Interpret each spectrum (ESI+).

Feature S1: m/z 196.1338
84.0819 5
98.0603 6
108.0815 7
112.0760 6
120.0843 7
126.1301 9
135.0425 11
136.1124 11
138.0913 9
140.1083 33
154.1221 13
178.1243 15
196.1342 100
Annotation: Ion formula C11H18NO2+; adduct and structure open. Elutes at 1.9 min.

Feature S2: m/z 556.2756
120.0807 53 C8H10N+
121.0826 9
129.1036 15
133.0613 12 C4H9N2O3+
136.0764 100 C8H10NO+
137.0792 6
199.1046 9 C4H15N4O5+
216.0983 5 C8H14N3O4+
217.1271 5
227.1019 15 C8H13N5O3+•
232.1283 5
240.1342 17 C11H18N3O3+
250.1221 7
283.1451 48 C17H19N2O2+
284.1452 10 C9H22N3O7+
311.1357 9 C13H19N4O5+
312.6693 5
313.1717 5 C10H25N4O7+
315.1656 7
317.0627 5
321.1862 15 C22H25O2+
321.6656 7
335.6844 5
344.2012 5 C24H26NO+
345.1795 5
355.1963 17
373.1743 5
392.6989 8
401.2103 41 C25H27N3O2+•
401.7073 10
415.2603 7 C24H35N2O4+
442.2310 14 C19H32N5O7+
443.2338 6
459.2495 6 C25H35N2O6+
554.2702 5
Annotation: Ion C28H38N5O7+, likely [M+H]+ of C28H37N5O7; structure open. Confidence 0.79. Elutes at 3.1 min.

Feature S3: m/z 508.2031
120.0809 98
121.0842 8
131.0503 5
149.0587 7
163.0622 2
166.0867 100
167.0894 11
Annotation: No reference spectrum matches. Formula: undetermined. By mass alone: 166.0867 C9H12NO2+, 120.0809 C8H10N+. Commonly read as 120.0809 (phenylalanine immonium), though other structures fit. Elutes at 0.5 min.

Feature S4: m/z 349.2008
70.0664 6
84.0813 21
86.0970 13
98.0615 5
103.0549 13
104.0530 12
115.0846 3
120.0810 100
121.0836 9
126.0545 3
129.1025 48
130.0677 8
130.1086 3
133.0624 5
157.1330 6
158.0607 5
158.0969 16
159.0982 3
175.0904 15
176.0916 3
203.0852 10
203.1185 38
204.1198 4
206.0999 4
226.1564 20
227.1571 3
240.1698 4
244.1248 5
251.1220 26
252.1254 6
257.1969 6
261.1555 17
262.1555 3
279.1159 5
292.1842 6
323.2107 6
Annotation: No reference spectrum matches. Formula: undetermined. By mass alone: 158.0969 C11H12N+, 129.1025 C6H13N2O+, 120.0810 C8H10N+, 103.0549 C8H7+, 86.0970 C5H12N+, 84.0813 C5H10N+. Commonly read as 120.0810 (phenylalanine immonium), 84.0813 (lysine or pipecolate immonium), though other structures fit. Elutes at 3.2 min.

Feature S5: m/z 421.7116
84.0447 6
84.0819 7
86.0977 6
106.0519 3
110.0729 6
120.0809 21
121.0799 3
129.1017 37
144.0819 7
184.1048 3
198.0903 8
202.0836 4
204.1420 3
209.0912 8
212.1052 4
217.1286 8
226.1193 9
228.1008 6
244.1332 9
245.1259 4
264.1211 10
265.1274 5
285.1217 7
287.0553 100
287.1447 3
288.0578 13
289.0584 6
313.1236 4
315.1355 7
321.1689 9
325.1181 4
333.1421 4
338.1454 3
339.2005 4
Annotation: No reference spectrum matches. Formula: undetermined. By mass alone: 120.0809 C8H10N+, 84.0447 C4H6NO+. Commonly read as 120.0809 (phenylalanine immonium), though other structures fit. Elutes at 3.2 min.

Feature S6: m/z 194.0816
91.0546 100 C7H7+
107.0506 8
110.0698 9
135.0464 19
138.0666 45
139.0737 4
140.1062 5
Annotation: Ion formula C10H12NO3+; adduct and structure open. A better scan would help confirm this. Confidence 0.97. Elutes at 2.1 min.

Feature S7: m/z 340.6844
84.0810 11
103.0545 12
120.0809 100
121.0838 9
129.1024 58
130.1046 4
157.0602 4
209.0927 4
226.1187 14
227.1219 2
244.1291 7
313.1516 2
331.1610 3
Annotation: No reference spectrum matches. Formula: undetermined. By mass alone: 129.1024 C6H13N2O+, 120.0809 C8H10N+, 103.0545 C8H7+, 84.0810 C5H10N+. Commonly read as 120.0809 (phenylalanine immonium), though other structures fit. Elutes at 3.1 min.

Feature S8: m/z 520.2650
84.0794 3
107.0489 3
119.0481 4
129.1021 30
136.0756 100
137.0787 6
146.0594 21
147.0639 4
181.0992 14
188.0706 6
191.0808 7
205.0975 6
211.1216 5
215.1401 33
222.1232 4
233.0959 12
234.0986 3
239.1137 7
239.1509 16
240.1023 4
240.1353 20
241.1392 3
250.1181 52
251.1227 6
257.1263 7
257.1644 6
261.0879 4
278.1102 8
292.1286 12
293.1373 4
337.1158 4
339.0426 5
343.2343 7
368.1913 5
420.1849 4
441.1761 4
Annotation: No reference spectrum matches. Formula: undetermined. By mass alone: 136.0756 C8H10NO+, 129.1021 C6H13N2O+. Commonly read as 136.0756 (tyrosine immonium), though other structures fit. Elutes at 3.1 min.

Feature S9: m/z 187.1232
90.9453 3
103.0570 5
117.0607 4
118.0673 5
128.0497 4
128.0630 4
129.0687 6
130.0655 22 C9H8N+
141.0694 4
142.0726 4
143.0365 4
143.0737 73 C10H9N+•
144.0788 20
154.0644 23
155.0725 30 C11H9N+•
156.0770 8
157.0878 4
158.0959 100 C11H12N+
159.0990 11
167.0759 5
168.0810 26
169.0844 5
170.0970 46 C12H12N+
171.1028 4
Annotation: [M+H]+ of C12H14N2; best candidate, uncertain: Tetrahydroharman, CC1NCCc2c1[nH]c1ccccc21. Confidence 0.63. Elutes at 3.0 min.
Chance of each structure for C12H14N2 [M+H]+: Tetrahydroharman, CC1NCCc2c1[nH]c1ccccc21, p=63%; 1-methyl-2,3,4,5-tetrahydro-1H-pyrido[4,3-b]indole, CC1NCCc2[nH]c3ccccc3c21, p=6%; something else, p=31%

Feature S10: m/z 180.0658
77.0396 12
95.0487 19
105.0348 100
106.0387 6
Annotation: Ion formula C9H10NO3+; adduct and structure open. A better scan would help confirm this. Elutes at 1.5 min.

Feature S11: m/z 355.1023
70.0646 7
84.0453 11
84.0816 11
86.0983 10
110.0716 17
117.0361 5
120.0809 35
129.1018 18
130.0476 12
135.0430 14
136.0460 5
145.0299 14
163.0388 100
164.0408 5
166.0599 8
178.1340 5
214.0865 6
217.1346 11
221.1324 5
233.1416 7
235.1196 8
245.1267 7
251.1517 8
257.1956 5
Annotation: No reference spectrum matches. Formula: undetermined. By mass alone: 120.0809 C8H10N+, 110.0716 C5H8N3+. Commonly read as 120.0809 (phenylalanine immonium), 110.0716 (histidine immonium), though other structures fit. Elutes at 3.1 min.

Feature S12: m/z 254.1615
70.0663 2
98.0606 7 C5H8NO+
122.0975 2
125.0708 18 C6H9N2O+
136.0624 3
154.0732 2
167.1182 24 C9H15N2O+
168.1202 3
194.1292 4 C10H16N3O+
195.1130 100 C10H15N2O2+
196.1160 10
254.1614 10 precursor
Annotation: Tentatively Verpacamide A, NC(N)=NCCCC1NC(=O)C2CCCN2C1=O or a related isomer (C11H19N5O2, [M+H]+). Likely class: Carboxylic acids and derivatives. Confidence 0.68. Elutes at 0.4 min.
Chance of each structure for C11H19N5O2 [M+H]+: Verpacamide A, NC(N)=NCCCC1NC(=O)C2CCCN2C1=O, p=68%; something else, p=32%

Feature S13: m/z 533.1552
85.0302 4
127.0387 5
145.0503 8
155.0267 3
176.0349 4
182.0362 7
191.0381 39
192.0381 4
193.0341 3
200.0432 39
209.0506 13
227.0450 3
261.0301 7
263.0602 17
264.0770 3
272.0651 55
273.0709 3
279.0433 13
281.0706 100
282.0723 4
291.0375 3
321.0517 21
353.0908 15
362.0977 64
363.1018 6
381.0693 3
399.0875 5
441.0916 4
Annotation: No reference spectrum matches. Ranked ion formulas (unconfirmed): C20H29N4O11S+ (score 0.26, explains 97%). Precursor loses C6H12O6 to 353.0908, C12H20O10 to 209.0506. Elutes at 0.4 min.

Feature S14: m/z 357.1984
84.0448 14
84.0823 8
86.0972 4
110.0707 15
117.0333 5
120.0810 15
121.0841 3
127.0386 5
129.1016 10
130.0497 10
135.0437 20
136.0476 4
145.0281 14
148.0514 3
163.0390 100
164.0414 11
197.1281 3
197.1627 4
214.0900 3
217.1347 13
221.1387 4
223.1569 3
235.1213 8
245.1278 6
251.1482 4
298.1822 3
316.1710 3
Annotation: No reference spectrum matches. Formula: undetermined. By mass alone: 130.0497 C5H8NO3+, 120.0810 C8H10N+, 84.0448 C4H6NO+. Commonly read as 120.0810 (phenylalanine immonium), though other structures fit. Elutes at 3.1 min.

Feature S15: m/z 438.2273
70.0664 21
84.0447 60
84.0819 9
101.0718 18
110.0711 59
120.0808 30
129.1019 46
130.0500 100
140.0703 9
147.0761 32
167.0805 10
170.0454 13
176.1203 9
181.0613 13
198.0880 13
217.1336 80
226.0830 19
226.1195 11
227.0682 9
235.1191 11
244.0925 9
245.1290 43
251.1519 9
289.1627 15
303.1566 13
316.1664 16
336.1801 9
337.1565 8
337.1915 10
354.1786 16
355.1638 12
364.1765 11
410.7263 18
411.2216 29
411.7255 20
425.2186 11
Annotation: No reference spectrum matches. Formula: undetermined. By mass alone: 170.0454 C7H8NO4+, 147.0761 C5H11N2O3+, 130.0500 C5H8NO3+, 120.0808 C8H10N+, 110.0711 C5H8N3+, 84.0447 C4H6NO+. Commonly read as 120.0808 (phenylalanine immonium), 110.0711 (histidine immonium), 84.0447 (glutamate or glutamine fragment), though other structures fit. Elutes at 3.2 min.

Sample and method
Source given for the study: food fermentation metagenome
Instrument: maXis
Study design: Untargeted LC-MS/MS metabolomics of a plate of fermented food samples (pickles, yogurt, tempeh, miso, bread, chocolate, salami and others) from the Global FoodOmics project. Samples are ethanol extracts with no designed treatment comparison; foods differ by type.
Preparation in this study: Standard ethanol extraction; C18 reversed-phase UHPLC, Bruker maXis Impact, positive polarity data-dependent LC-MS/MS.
Dose: 14 uL injection
Method: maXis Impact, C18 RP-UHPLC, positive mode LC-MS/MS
Material: Yogurt_fruit_variety_whole_milk
Extract: ethanol
Food description: blueberry yogurt (GMO free Yoplait)
Data set: GFOP - Food - Plate4 fermented
